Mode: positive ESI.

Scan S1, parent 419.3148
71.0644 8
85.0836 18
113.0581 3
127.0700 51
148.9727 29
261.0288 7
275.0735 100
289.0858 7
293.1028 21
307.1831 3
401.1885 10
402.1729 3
Ion formula probably C26H43O4+. This scan alone may not settle the call. Some main peaks are unassigned, so the spectrum may be mixed. It comes off at 14.0 min.

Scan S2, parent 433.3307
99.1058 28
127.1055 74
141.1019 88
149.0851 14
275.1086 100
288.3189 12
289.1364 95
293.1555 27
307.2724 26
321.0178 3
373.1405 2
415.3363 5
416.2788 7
Ion formula probably C27H45O4+. This scan alone may not settle the call. Some main peaks are unassigned, so the spectrum may be mixed. It comes off at 14.5 min.

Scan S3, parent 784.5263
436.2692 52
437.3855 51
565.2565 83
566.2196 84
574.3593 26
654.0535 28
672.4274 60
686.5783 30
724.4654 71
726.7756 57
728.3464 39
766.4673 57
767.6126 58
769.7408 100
Ion formula probably C48H70N3O6+. Another ion of the same compound would help confirm this. It comes off at 14.3 min.

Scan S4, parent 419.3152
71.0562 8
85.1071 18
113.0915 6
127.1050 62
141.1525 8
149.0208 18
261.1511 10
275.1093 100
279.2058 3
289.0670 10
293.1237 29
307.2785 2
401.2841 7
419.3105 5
Composition C26H43O4+; not identified further. This scan alone may not settle the call. Some main peaks are unassigned, so the spectrum may be mixed. It comes off at 13.7 min.

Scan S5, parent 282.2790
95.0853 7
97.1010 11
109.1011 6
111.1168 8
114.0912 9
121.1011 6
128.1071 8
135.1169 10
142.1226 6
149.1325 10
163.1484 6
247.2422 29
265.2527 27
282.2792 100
A weak lead: FA 18:1 amide, C18H35NO, [M+H]+. It comes off at 13.8 min.
Assigned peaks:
- 282.2792 C18H36NO+ (precursor)
- 265.2527 C18H33O+ (loss of NH3)
- 247.2422 C18H31+ (loss of H2O + NH3)
- 149.1325 C11H17+
- 142.1226 C8H16NO+
- 135.1169 C10H15+
- 128.1071 C7H14NO+
- 121.1011 C9H13+
- 114.0912 C6H12NO+
- 111.1168 C8H15+
- 109.1011 C8H13+
- 97.1010 C7H13+
- 95.0853 C7H11+

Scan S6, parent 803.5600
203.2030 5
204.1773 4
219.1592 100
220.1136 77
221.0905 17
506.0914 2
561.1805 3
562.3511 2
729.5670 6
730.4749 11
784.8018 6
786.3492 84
Ion formula probably C48H73N4O6+. The selected precursor is its M+2 isotope peak. It comes off at 14.4 min.

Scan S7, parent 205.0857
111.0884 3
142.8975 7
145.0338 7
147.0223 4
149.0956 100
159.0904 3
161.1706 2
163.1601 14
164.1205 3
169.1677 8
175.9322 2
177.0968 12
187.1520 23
Ion formula probably C12H13O3+. It comes off at 13.6 min.
Candidates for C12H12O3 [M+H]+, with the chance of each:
- 4-ethyl-7-methoxycoumarin, CCc1cc(=O)oc2cc(OC)ccc12: 0.34
- O=Cc1oc2c(c1C1CC1)C(=O)CCC2: 0.03
- none of these: 0.63
Assigned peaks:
- 149.0956 C10H13O+ (loss of C2O2)

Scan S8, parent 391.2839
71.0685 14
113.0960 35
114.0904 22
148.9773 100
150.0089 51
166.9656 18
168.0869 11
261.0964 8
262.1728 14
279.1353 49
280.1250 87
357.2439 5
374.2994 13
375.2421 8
Ion formula probably C24H39O4+. Some main peaks are unassigned, so the spectrum may be mixed. It comes off at 14.0 min.

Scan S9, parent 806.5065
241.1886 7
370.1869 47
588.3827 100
Ion C48H69N3NaO6+, likely [M+Na]+ of C48H69N3O6; structure open. Class: Benzene and substituted derivatives. This scan alone may not settle the call. It comes off at 14.2 min.
Candidates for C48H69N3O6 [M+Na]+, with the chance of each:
- Irganox 3114, CC(C)(C)c1cc(Cn2c(=O)n(Cc3cc(C(C)(C)C)c(O)c(C(C)(C)C)c3)c(=O)n(Cc3cc(C(C)(C)C)c(O)c(C(C)(C)C)c3)c2=O)cc(C(C)(C)C)c1O: 0.30
- none of these: 0.70
Assigned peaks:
- 370.1869 C19H27N2NaO4+•
- 241.1886 C11H26N2NaO2+

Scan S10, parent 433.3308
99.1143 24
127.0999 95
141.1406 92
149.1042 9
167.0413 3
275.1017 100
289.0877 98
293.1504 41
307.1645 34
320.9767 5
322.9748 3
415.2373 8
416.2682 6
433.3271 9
Composition C27H45O4+; not identified further. This scan alone may not settle the call. Some main peaks are unassigned, so the spectrum may be mixed. It comes off at 14.1 min.

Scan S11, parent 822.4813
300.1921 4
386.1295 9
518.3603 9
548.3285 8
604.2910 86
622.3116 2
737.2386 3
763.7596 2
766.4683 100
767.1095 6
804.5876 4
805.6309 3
Tentatively Irganox 3114, CC(C)(C)c1cc(Cn2c(=O)n(Cc3cc(C(C)(C)C)c(O)c(C(C)(C)C)c3)c(=O)n(Cc3cc(C(C)(C)C)c(O)c(C(C)(C)C)c3)c2=O)cc(C(C)(C)C)c1O or a related isomer (C48H69N3O6, [M+K]+). Another ion of the same compound would help confirm this. It comes off at 14.3 min.
Assigned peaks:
- 766.4683 C46H67KN2O5+•
- 604.2910 C33H45KN2O6+•

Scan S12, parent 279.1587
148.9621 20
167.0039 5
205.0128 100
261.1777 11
Composition C16H23O4+; not identified further. This scan alone may not settle the call. Some main peaks are unassigned, so the spectrum may be mixed. It comes off at 13.8 min.

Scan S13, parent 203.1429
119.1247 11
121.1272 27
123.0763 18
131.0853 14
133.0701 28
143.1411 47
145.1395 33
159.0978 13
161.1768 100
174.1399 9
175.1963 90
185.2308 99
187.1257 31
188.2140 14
Ion formula probably C14H19O+. This scan alone may not settle the call. Some main peaks are unassigned, so the spectrum may be mixed. It comes off at 14.3 min.

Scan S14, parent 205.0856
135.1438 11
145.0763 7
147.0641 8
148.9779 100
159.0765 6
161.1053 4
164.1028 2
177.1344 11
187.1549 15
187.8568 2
Ion formula probably C12H13O3+. This scan alone may not settle the call. Some main peaks are unassigned, so the spectrum may be mixed. It comes off at 14.0 min.

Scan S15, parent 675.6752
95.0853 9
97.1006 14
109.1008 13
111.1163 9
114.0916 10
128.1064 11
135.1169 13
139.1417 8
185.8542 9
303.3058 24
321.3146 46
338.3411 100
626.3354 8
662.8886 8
Ion formula probably C44H87N2O2+. It comes off at 13.8 min.
Assigned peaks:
- 338.3411 C22H44NO+
- 321.3146 C22H41O+
- 303.3058 C22H39+
- 135.1169 C10H15+
- 128.1064 C7H14NO+
- 114.0916 C6H12NO+
- 111.1163 C8H15+
- 109.1008 C8H13+
- 97.1006 C7H13+
- 95.0853 C7H11+

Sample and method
Instrument: LTQ Velos ETD
Run details: run type: pooled QC; method: LC-MS/MS lipidomics, positive mode
Data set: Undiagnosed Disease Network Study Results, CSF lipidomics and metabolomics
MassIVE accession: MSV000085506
